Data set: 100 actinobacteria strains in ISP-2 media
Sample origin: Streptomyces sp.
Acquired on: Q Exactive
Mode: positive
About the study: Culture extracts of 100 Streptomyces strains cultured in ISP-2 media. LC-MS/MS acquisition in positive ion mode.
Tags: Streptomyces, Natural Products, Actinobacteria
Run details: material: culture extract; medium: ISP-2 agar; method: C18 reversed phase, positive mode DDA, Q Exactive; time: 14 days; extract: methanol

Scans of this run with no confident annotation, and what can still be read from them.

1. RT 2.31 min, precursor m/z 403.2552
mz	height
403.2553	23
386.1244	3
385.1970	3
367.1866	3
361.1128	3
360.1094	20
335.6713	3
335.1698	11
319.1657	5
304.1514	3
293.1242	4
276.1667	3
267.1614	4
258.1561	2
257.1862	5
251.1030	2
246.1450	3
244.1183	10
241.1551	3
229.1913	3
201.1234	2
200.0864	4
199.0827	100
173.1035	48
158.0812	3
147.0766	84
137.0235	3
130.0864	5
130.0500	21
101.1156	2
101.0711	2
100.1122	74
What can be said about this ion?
Fragment formulas: 244.1183 C11H18NO5+, 199.0827 C7H11N4O3+, 173.1035 C6H13N4O2+, 147.0766 C5H11N2O3+, 130.0500 C5H8NO3+, 100.1122 C6H14N+. Best ion formula, uncertain: C18H35N4O6+.

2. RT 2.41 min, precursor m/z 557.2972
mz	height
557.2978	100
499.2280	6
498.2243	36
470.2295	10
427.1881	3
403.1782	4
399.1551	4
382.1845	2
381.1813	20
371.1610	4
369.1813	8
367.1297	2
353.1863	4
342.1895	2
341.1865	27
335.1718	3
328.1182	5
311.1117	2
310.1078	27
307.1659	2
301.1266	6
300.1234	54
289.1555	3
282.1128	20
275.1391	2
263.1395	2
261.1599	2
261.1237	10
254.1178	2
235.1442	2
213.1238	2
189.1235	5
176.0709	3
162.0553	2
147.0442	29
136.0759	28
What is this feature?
Losses from the precursor: C3H9N to 498.2243. Best ion formula, uncertain: C29H41N4O7+.

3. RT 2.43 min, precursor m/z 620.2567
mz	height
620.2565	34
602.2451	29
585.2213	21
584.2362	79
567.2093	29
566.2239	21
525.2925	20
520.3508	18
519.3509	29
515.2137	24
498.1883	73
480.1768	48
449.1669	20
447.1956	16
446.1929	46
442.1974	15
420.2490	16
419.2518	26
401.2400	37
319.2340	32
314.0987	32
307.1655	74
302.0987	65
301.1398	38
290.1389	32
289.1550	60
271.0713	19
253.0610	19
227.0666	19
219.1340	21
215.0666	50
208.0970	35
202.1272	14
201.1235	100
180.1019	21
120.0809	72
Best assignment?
Losses from the precursor: H2O to 602.2451, H2O + NH3 to 585.2213, 2 H2O to 584.2362, 3 H2O to 566.2239. Best ion formula, uncertain: C31H39N3NaO9+. Another ion of the same compound would help confirm this.

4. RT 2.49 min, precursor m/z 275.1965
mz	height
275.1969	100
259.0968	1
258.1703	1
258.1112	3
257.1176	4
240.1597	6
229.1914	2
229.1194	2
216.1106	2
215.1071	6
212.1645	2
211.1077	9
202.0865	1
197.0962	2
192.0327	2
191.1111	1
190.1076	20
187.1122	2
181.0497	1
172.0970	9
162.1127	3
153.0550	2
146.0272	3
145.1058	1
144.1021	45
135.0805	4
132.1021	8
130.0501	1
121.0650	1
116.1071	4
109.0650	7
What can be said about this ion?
Losses from the precursor: H2O + NH3 to 240.1597. Candidate ion formulas, none certain: C13H27N2O4+ (63% of fragment height). The first would be C13H26N2O4 as [M+H]+. If C13H27N2O4+: main product ions: 240.1597 C13H22NO3+, 190.1076 C8H16NO4+, 172.0970 C8H14NO3+, 144.1021 C7H14NO2+, 132.1021 C6H14NO2+, 109.0650 C7H9O+.

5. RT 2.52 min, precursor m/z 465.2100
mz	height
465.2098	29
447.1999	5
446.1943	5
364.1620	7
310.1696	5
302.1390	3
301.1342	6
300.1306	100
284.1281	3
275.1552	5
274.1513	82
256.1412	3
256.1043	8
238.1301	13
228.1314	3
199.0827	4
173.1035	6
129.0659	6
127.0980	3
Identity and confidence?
Small ions: 129.0659 C5H9N2O2+. Candidate ion formulas, none certain: C20H29N6O7+ (92% of fragment height).

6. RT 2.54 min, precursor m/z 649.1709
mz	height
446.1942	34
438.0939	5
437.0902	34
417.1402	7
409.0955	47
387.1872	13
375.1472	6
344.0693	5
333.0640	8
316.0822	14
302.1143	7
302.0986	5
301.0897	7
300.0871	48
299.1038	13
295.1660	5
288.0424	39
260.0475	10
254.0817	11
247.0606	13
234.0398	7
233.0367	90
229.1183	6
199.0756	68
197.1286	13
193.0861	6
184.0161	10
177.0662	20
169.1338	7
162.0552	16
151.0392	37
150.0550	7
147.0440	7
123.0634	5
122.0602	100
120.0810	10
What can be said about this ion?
Small ions: 122.0602 C7H8NO+, 120.0810 C8H10N+. Candidate ion formulas, none certain: C25H33N2O18+ (100% of fragment height).

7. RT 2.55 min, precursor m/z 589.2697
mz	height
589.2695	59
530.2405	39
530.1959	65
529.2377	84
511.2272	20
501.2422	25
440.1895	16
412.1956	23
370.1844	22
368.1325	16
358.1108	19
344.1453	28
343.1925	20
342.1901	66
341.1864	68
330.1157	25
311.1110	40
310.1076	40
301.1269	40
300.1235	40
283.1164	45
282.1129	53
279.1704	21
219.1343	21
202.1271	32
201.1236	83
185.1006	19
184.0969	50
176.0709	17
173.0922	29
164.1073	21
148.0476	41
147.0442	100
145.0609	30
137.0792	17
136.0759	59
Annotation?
Losses from the precursor: C3H9N to 530.1959. Small ions: 173.0922 C7H13N2O3+, 164.1073 C10H14NO+, 145.0609 C5H9N2O3+, 136.0759 C8H10NO+.

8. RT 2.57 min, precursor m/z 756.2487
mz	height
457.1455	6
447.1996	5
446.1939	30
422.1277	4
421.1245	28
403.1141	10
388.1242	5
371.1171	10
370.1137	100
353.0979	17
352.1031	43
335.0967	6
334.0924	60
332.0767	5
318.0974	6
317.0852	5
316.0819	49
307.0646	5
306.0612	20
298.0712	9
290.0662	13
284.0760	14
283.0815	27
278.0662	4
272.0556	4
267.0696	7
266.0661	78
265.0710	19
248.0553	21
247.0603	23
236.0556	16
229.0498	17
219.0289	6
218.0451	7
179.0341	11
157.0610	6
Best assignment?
Small ions: 157.0610 C6H9N2O3+. Candidate ion formulas, none certain: C37H42NO16+ (95% of fragment height).
